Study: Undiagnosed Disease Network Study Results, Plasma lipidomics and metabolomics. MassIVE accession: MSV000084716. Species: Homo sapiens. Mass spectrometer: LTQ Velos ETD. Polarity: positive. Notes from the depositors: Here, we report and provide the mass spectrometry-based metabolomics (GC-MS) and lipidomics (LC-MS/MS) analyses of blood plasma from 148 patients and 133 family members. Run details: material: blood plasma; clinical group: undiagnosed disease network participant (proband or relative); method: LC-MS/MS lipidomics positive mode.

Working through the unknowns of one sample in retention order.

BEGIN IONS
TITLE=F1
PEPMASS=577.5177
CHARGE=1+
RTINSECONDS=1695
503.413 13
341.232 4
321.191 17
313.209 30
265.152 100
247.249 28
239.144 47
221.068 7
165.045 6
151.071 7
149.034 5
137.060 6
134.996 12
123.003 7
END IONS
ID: Composition C37H69O4+; not identified further. This scan alone may not settle the call. Much of the strong signal is not assigned to this ion.

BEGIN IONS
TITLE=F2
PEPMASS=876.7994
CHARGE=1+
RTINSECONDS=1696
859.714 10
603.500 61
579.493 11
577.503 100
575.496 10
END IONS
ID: Composition C55H106NO6+; not identified further. This scan alone may not settle the call.

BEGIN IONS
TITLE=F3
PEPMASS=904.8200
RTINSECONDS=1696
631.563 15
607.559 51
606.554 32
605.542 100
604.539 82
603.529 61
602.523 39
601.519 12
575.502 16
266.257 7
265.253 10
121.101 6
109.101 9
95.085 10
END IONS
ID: Ion formula probably C57H108NO6+. The selected precursor is its M+2 isotope peak.

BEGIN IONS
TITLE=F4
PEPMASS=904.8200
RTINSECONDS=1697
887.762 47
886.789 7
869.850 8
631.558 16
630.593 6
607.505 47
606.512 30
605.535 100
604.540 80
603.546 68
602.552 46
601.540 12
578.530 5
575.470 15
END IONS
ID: Ion formula probably C57H108NO6+. The selected precursor is its M+2 isotope peak.

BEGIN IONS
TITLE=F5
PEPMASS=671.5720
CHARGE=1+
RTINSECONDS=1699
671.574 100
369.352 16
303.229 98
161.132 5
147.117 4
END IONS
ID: A weak lead: CE 18:2, C45H76O2, [M+Na]+. Estimated probability 0.58.
Assigned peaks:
147.117 C11H15+
161.132 C12H17+
303.229 C18H32NaO2+
369.352 C27H45+
671.574 precursor

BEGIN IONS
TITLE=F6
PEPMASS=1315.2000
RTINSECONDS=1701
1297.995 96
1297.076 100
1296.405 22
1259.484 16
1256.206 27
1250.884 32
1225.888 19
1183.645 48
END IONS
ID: Composition C90H156NO4+; not identified further. Another ion of the same compound would help confirm this.

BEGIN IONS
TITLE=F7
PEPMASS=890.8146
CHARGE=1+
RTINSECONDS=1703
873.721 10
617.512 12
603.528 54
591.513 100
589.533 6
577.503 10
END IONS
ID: Composition C56H108NO6+; not identified further. This scan alone may not settle the call. Much of the strong signal is not assigned to this ion.

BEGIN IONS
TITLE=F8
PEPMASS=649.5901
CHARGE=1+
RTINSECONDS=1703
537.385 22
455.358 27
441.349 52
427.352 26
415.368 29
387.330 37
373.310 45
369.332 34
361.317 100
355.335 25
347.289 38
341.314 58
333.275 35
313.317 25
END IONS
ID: Ion formula probably C45H77O2+. This scan alone may not settle the call. Much of the strong signal is not assigned to this ion.

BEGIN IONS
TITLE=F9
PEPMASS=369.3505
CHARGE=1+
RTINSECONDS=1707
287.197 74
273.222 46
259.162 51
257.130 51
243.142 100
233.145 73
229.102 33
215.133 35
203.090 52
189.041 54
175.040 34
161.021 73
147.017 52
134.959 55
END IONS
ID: Composition C27H45+; not identified further. This scan alone may not settle the call. Much of the strong signal is not assigned to this ion.

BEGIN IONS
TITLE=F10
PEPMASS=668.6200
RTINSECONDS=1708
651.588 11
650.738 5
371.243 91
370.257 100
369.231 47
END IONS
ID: Ion formula probably C41H82NO5+. This scan alone may not settle the call. Much of the strong signal is not assigned to this ion.

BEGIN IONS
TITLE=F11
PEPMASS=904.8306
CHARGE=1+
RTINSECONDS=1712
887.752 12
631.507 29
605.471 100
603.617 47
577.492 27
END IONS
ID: Ion formula probably C57H110NO6+. Much of the strong signal is not assigned to this ion.

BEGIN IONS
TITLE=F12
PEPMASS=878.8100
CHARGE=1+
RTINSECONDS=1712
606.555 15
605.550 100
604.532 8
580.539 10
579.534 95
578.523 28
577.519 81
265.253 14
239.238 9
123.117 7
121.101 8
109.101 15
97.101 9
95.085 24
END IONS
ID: Ion formula probably C55H106NO6+.

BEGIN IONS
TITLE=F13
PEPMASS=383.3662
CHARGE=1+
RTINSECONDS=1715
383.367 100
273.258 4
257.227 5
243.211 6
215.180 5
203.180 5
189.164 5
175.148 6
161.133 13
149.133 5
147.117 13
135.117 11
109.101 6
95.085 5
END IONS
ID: Composition C28H47+; not identified further. Likely class: Steroids and steroid derivatives. Estimated probability 1.00.
Assigned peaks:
95.085 C7H11+
109.101 C8H13+
135.117 C10H15+
147.117 C11H15+
149.133 C11H17+
161.133 C12H17+
175.148 C13H19+
189.164 C14H21+
203.180 C15H23+
215.180 C16H23+
243.211 C18H27+
257.227 C19H29+
273.258 C20H33+
383.367 precursor
Structure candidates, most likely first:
0.30 Campesterol, CC(C)C(C)CCC(C)C1CCC2C3CC=C4CC(O)CCC4(C)C3CCC12C as [M+H-H2O]+
0.04 6alpha-hydroxycampestanol, CC(C)C(C)CCC(C)C1CCC2C3CC(O)C4CC(O)CCC4(C)C3CCC12C as [M+H-2H2O]+
0.66 none of these

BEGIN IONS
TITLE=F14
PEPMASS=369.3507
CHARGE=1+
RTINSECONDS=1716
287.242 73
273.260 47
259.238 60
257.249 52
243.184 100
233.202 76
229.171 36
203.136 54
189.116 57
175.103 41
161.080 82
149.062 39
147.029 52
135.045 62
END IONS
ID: Composition C27H45+; not identified further. This scan alone may not settle the call. Much of the strong signal is not assigned to this ion.

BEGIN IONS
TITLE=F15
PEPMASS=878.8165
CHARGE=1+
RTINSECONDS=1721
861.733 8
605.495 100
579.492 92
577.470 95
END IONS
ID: Ion formula probably C55H108NO6+. This scan alone may not settle the call. Much of the strong signal is not assigned to this ion.
